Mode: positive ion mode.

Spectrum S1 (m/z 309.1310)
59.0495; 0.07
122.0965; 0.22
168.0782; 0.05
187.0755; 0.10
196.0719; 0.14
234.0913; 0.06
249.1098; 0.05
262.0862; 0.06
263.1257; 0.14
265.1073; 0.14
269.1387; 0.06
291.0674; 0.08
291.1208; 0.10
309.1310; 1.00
Tentative composition C14H22NaO6+. RT 3.6 min.

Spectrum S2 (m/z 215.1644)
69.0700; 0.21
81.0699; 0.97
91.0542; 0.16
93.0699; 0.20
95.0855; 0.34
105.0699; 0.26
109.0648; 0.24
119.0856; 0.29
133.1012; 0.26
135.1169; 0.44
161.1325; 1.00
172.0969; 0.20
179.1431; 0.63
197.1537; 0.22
Likely formula C12H22O3 ([M+H]+, ion C12H23O3+). RT 3.9 min.
Peak assignments: 69.0700 C5H9+ (C7H14O3 lost); 81.0699 C6H9+ (C6H14O3 lost); 91.0542 C7H7+ (C5H16O3 lost); 93.0699 C7H9+ (C5H14O3 lost); 95.0855 C7H11+ (C5H12O3 lost); 105.0699 C8H9+ (C4H14O3 lost); 109.0648 C7H9O+ (C5H14O2 lost); 119.0856 C9H11+ (C3H12O3 lost); 133.1012 C10H13+ (C2H10O3 lost); 135.1169 C10H15+ (C2H8O3 lost); 161.1325 C12H17+ (3 H2O lost); 179.1431 C12H19O+ (2 H2O lost); 197.1537 C12H21O2+ (H2O lost)

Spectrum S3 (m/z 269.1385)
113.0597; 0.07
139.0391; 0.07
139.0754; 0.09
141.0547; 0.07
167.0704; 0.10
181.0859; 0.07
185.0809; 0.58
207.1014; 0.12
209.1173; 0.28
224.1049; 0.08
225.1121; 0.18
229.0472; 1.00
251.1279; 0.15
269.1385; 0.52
Likely formula C14H20O5 ([M+H]+, ion C14H21O5+). RT 3.8 min.
Peak assignments: 113.0597 C6H9O2+ (C8H12O3 lost); 139.0391 C7H7O3+ (C7H14O2 lost); 139.0754 C8H11O2+ (C6H10O3 lost); 141.0547 C7H9O3+ (C7H12O2 lost); 167.0704 C9H11O3+ (C5H10O2 lost); 181.0859 C10H13O3+ (C4H8O2 lost); 185.0809 C9H13O4+ (C5H8O lost); 207.1014 C12H15O3+ (C2H6O2 lost); 209.1173 C12H17O3+ (C2H4O2 lost); 225.1121 C12H17O4+ (C2H4O lost); 251.1279 C14H19O4+ (H2O lost); 269.1385 C14H21O5+ (precursor)
Structure candidates for C14H20O5 [M+H]+, most likely first: COc1cc(C(C)(O)C=C(C)C(C)O)oc(=O)c1C 0.14; COc1cc(C(C)=CC(C)(O)C(C)O)oc(=O)c1C 0.04; none of these 0.82

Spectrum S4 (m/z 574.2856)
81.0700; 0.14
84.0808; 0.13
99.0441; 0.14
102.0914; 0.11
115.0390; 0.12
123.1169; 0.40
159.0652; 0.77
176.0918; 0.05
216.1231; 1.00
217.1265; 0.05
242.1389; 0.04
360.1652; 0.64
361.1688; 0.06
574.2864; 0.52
Tentative composition C27H44NO12+. RT 4.0 min.
Peak assignments: 81.0700 C6H9+; 84.0808 C5H10N+; 99.0441 C5H7O2+; 102.0914 C5H12NO+; 115.0390 C5H7O3+; 123.1169 C9H15+; 159.0652 C7H11O4+; 176.0918 C7H14NO4+; 216.1231 C10H18NO4+; 242.1389 C12H20NO4+; 360.1652 C16H26NO8+; 574.2864 C27H44NO12+ (precursor)

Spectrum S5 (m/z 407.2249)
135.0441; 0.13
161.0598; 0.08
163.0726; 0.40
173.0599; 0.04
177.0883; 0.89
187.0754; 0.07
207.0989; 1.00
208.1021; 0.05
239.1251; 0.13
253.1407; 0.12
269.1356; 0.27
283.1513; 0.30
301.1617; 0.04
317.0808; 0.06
Likely formula C15H30N6O7 ([M+H]+, ion C15H31N6O7+). RT 4.0 min.
Peak assignments: 135.0441 C8H7O2+; 161.0598 C10H9O2+; 163.0726 C6H7N6+; 173.0599 C11H9O2+; 177.0883 C7H9N6+; 207.0989 C8H11N6O+; 301.1617 C11H21N6O4+ (C4H10O3 lost)
Structure candidates for C15H30N6O7 [M+H]+, most likely first: COCOCN(COC)c1nc(N(CO)COC)nc(N(COC)COC)n1 0.49; none of these 0.51

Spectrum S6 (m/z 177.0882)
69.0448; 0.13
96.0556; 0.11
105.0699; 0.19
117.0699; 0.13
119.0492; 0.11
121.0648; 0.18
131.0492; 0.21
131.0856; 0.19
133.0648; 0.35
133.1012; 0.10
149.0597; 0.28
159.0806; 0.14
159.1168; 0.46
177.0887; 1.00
Tentative composition C7H9N6+. A better scan would help confirm this. RT 3.9 min.

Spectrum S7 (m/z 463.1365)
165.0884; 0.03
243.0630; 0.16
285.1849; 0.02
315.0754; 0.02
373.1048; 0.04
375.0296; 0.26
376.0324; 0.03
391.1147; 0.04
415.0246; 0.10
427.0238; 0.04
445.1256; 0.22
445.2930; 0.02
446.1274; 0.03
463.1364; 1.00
Tentative composition C24H24NaO8+. RT 3.8 min.
Peak assignments: 165.0884 C8H14NaO2+; 243.0630 C12H12NaO4+; 373.1048 C21H18NaO5+ (C3H6O3 lost); 391.1147 C21H20NaO6+ (C3H4O2 lost); 445.1256 C24H22NaO7+ (H2O lost); 463.1364 C24H24NaO8+ (precursor)

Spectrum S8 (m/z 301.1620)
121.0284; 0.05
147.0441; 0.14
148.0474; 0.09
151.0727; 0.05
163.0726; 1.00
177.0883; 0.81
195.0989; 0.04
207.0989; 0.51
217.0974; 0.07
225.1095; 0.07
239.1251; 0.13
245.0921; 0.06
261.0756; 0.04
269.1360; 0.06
Likely formula C11H20N6O4 ([M+H]+, ion C11H21N6O4+). A better scan would help confirm this. RT 3.8 min.
Peak assignments: 121.0284 C7H5O2+ (C4H16N6O2 lost); 163.0726 C6H7N6+ (C5H14O4 lost); 195.0989 C7H11N6O+ (C4H10O3 lost); 207.0989 C8H11N6O+ (C3H10O3 lost); 225.1095 C8H13N6O2+ (C3H8O2 lost); 239.1251 C9H15N6O2+ (C2H6O2 lost); 269.1360 C10H17N6O3+ (CH4O lost)
Structure candidates, most likely first: COCNc1nc(N(CO)COC)nc(N(CO)COC)n1 as [M+H-H2O]+ 0.15; COCNc1nc(NC(C)=O)nc(N(COC)COC)n1 as [M+H]+ 0.06; COCN(CO)c1nc(NCO)nc(N(COC)COC)n1 as [M+H-H2O]+ 0.05; COCNc1nc(N(C)COC)nc(N(C=O)COC)n1 as [M+H]+ 0.03; none of these 0.71

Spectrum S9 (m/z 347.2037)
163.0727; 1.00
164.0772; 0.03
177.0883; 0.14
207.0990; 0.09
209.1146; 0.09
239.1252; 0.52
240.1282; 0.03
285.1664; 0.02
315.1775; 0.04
[M+H]+ of C13H26N6O5; best candidate, uncertain: COCNc1nc(N(COC)COC)nc(N(COC)COC)n1. Class: Triazines. RT 3.8 min.
Peak assignments: 163.0727 C6H7N6+ (C7H20O5 lost); 177.0883 C7H9N6+ (C6H18O5 lost)
Structure candidates for C13H26N6O5 [M+H]+, most likely first: COCNc1nc(N(COC)COC)nc(N(COC)COC)n1 0.69; none of these 0.31

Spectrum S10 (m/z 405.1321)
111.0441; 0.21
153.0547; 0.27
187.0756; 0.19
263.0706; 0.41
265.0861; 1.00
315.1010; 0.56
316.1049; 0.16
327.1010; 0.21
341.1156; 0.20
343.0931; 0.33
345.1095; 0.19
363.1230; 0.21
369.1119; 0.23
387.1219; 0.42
Reads as metal adduct ion. RT 3.7 min.

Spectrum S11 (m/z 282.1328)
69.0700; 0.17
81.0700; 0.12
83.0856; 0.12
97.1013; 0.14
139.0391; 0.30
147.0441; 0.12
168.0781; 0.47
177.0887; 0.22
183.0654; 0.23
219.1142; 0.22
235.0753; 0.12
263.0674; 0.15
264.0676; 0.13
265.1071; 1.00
Tentative composition C14H20NO5+. This ion alone may not settle the call. RT 3.6 min.
Peak assignments: 69.0700 C5H9+; 81.0700 C6H9+; 83.0856 C6H11+ (C8H9NO5 lost); 97.1013 C7H13+ (C7H7NO5 lost); 139.0391 C7H7O3+ (C7H13NO2 lost); 147.0441 C9H7O2+ (C5H13NO3 lost); 168.0781 C9H12O3+•; 183.0654 C9H11O4+ (C5H9NO lost); 265.1071 C14H17O5+ (NH3 lost)

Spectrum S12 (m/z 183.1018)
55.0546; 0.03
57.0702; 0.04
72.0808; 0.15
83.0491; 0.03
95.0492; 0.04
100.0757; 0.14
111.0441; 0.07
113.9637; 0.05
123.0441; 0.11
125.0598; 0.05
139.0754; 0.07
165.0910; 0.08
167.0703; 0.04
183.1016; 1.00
Composition C10H15O3+; not identified further. RT 3.8 min.
Peak assignments: 55.0546 C4H7+ (C6H8O3 lost); 57.0702 C4H9+ (C6H6O3 lost); 83.0491 C5H7O+ (C5H8O2 lost); 95.0492 C6H7O+ (C4H8O2 lost); 111.0441 C6H7O2+ (C4H8O lost); 123.0441 C7H7O2+ (C3H8O lost); 125.0598 C7H9O2+ (C3H6O lost); 139.0754 C8H11O2+ (C2H4O lost); 165.0910 C10H13O2+ (H2O lost); 167.0703 C9H11O3+ (CH4 lost); 183.1016 C10H15O3+ (precursor)

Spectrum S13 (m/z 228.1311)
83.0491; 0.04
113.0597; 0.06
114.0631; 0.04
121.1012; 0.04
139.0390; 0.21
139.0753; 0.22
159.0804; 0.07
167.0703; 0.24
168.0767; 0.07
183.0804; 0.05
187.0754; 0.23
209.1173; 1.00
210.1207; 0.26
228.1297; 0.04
Likely formula C12H18O4 ([M+H]+, ion C12H19O4+). The selected precursor is its M+1 isotope peak. RT 3.7 min.

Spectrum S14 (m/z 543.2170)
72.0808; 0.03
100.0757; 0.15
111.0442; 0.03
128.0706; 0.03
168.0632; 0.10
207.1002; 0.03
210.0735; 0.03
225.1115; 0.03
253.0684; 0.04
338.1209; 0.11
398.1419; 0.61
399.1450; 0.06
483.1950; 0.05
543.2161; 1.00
Tentative composition C22H36N2NaO12+. This ion alone may not settle the call. RT 3.7 min.
Peak assignments: 72.0808 C4H10N+; 100.0757 C5H10NO+; 111.0442 C6H7O2+; 128.0706 C6H10NO2+; 168.0632 C6H11NNaO3+; 207.1002 C10H16NaO3+; 210.0735 C8H13NNaO4+; 225.1115 C12H17O4+; 253.0684 C10H14NaO6+; 338.1209 C14H21NNaO7+; 398.1419 C16H25NNaO9+ (C6H11NO3 lost); 483.1950 C20H32N2NaO10+ (C2H4O2 lost); 543.2161 C22H36N2NaO12+ (precursor)

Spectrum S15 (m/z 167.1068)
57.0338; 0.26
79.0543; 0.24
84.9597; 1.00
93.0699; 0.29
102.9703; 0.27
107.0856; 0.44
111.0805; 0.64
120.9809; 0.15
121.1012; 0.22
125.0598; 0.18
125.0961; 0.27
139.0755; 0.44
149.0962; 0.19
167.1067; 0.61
Likely formula C10H14O2 ([M+H]+, ion C10H15O2+). RT 3.7 min.
Peak assignments: 57.0338 C3H5O+ (C7H10O lost); 79.0543 C6H7+ (C4H8O2 lost); 93.0699 C7H9+ (C3H6O2 lost); 107.0856 C8H11+ (C2H4O2 lost); 111.0805 C7H11O+ (C3H4O lost); 121.1012 C9H13+ (CH2O2 lost); 125.0598 C7H9O2+ (C3H6 lost); 125.0961 C8H13O+ (C2H2O lost); 139.0755 C8H11O2+ (C2H4 lost); 149.0962 C10H13O+ (H2O lost); 167.1067 C10H15O2+ (precursor)

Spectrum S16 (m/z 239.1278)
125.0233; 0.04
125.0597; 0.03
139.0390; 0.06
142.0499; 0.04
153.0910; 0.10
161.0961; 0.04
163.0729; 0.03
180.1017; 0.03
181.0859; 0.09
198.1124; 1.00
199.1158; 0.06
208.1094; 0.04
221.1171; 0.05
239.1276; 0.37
Likely formula C13H18O4 ([M+H]+, ion C13H19O4+). Much of the strong signal is not assigned to this ion. RT 4.0 min.

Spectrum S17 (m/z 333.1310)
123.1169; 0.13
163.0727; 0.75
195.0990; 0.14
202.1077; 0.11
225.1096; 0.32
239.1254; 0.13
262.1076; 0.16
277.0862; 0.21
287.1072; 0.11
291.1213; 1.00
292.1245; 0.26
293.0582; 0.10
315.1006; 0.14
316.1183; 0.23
Tentative composition C16H22NaO6+. RT 3.6 min.
Peak assignments: 123.1169 C9H15+; 163.0727 C8H12NaO2+ (C8H10O4 lost); 195.0990 C9H16NaO3+ (C7H6O3 lost); 225.1096 C10H18NaO4+ (C6H4O2 lost); 291.1213 C14H20NaO5+ (C2H2O lost)
Structure candidates for C16H22O6 [M+Na]+, most likely first: trepibutone, CCOc1cc(OCC)c(C(=O)CCC(=O)O)cc1OCC 0.10; none of these 0.90

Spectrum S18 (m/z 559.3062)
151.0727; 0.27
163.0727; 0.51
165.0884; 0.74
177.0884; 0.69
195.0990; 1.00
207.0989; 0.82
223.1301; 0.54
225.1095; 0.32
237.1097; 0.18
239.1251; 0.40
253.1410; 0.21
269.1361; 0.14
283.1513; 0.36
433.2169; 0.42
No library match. No formula scored well. RT 3.9 min.

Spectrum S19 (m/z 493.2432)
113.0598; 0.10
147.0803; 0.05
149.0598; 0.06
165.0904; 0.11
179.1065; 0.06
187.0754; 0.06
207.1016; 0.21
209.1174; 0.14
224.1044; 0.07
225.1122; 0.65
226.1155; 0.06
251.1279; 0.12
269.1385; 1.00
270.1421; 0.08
Tentative composition C26H37O9+. RT 3.7 min.
Peak assignments: 113.0598 C6H9O2+; 147.0803 C10H11O+; 149.0598 C9H9O2+; 165.0904 C10H13O2+; 179.1065 C11H15O2+; 187.0754 C12H11O2+; 207.1016 C12H15O3+; 209.1174 C12H17O3+; 225.1122 C12H17O4+; 251.1279 C14H19O4+; 269.1385 C14H21O5+

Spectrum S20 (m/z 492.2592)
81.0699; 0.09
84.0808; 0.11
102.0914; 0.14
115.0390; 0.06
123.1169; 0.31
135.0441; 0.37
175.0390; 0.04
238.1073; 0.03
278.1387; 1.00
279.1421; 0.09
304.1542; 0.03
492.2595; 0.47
Tentative composition C26H38NO8+. This ion alone may not settle the call. RT 3.8 min.
Peak assignments: 81.0699 C6H9+; 115.0390 C5H7O3+; 123.1169 C9H15+; 135.0441 C8H7O2+; 175.0390 C10H7O3+; 278.1387 C15H20NO4+; 492.2595 C26H38NO8+ (precursor)

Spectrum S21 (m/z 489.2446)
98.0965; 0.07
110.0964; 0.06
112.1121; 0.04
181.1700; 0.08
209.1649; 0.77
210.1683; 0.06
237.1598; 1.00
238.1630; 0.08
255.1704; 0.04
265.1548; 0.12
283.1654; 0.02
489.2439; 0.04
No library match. Formula candidates: C22H37N2O10+ (89% of fragment height). Assuming C22H37N2O10+: fragment formulas: 265.1548 C14H21N2O3+, 255.1704 C13H23N2O3+, 237.1598 C13H21N2O2+, 209.1649 C12H21N2O+, 181.1700 C11H21N2+, 112.1121 C7H14N+, 110.0964 C7H12N+, 98.0965 C6H12N+. RT 3.9 min.

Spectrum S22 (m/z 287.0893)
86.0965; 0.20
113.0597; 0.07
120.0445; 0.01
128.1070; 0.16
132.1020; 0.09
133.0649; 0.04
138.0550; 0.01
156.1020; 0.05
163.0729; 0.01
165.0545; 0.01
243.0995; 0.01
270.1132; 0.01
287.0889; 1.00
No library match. No formula scored well. By mass alone: 156.1020 C8H14NO2+, 132.1020 C6H14NO2+, 128.1070 C7H14NO+, 113.0597 C6H9O2+, 86.0965 C5H12N+. RT 4.1 min.

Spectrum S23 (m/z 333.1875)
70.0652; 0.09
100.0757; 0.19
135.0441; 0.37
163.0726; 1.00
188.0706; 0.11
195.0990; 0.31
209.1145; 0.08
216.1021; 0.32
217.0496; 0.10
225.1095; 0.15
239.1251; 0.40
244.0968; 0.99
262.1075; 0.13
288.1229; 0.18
Composition C12H25N6O5+; not identified further. A better scan would help confirm this. RT 3.8 min.

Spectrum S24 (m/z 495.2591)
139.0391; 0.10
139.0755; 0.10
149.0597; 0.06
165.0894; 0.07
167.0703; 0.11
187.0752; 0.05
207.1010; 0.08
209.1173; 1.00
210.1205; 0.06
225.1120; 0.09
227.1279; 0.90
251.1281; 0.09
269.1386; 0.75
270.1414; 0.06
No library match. No formula scored well. By mass alone: 139.0755 C8H11O2+, 139.0391 C7H7O3+. RT 3.6 min.

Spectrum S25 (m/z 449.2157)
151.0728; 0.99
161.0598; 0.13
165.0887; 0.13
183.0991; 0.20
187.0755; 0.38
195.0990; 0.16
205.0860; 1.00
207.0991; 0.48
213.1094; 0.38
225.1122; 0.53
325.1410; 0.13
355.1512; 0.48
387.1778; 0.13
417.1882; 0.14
Tentative composition C24H33O8+. A better scan would help confirm this. RT 3.8 min.

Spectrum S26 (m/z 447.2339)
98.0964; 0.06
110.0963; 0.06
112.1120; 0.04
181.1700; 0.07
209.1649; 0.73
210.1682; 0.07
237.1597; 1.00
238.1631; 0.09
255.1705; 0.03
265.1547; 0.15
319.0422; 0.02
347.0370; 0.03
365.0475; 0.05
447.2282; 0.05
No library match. Formula candidates: C20H35N2O9+ (75% of fragment height). Assuming C20H35N2O9+: peaks explained: 265.1547 C14H21N2O3+, 237.1597 C13H21N2O2+, 209.1649 C12H21N2O+, 181.1700 C11H21N2+, 110.0963 C7H12N+, 98.0964 C6H12N+. RT 3.6 min.

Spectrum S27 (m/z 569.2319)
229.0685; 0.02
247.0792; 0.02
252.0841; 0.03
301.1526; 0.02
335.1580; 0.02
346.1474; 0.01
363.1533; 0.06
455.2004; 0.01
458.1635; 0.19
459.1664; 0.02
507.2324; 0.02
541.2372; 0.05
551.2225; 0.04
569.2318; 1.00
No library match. Formula candidates: C30H37N2O7S+ (97% of fragment height). If right, neutral C30H36N2O7S, [M+H]+. Assuming C30H37N2O7S+: main product ions: 551.2225 C30H35N2O6S+, 541.2372 C29H37N2O6S+, 507.2324 C29H35N2O4S+, 458.1635 C24H28NO6S+, 455.2004 C25H31N2O4S+, 363.1533 C22H23N2OS+, 346.1474 C19H24NO3S+, 335.1580 C21H23N2S+, 252.0841 C16H14NS+, 247.0792 C14H15O2S+, 229.0685 C14H13OS+. Neutral losses: H2O to 551.2225, CO to 541.2372. RT 4.0 min.

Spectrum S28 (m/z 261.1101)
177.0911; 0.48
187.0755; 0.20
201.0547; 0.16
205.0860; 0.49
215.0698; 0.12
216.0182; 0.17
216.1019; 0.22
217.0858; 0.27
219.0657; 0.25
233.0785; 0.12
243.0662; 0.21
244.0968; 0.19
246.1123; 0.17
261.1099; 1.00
Tentative composition C13H18NaO4+. A better scan would help confirm this. RT 4.1 min.

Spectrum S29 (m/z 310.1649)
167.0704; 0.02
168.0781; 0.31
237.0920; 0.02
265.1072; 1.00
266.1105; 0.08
Likely formula C16H20O5 ([M+NH4]+, ion C16H24NO5+). RT 3.6 min.
Peak assignments: 168.0781 C9H12O3+•; 265.1072 C14H17O5+ (C2H7N lost)

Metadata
Organism or sample type: Alternaria
Instrument: Q Exactive
Preparation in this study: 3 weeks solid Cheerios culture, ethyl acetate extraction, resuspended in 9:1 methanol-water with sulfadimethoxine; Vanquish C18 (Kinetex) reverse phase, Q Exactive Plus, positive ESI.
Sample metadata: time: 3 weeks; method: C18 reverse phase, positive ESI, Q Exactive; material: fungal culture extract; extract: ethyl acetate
Dataset: Chemical and Genetic Fungal Diversity
MassIVE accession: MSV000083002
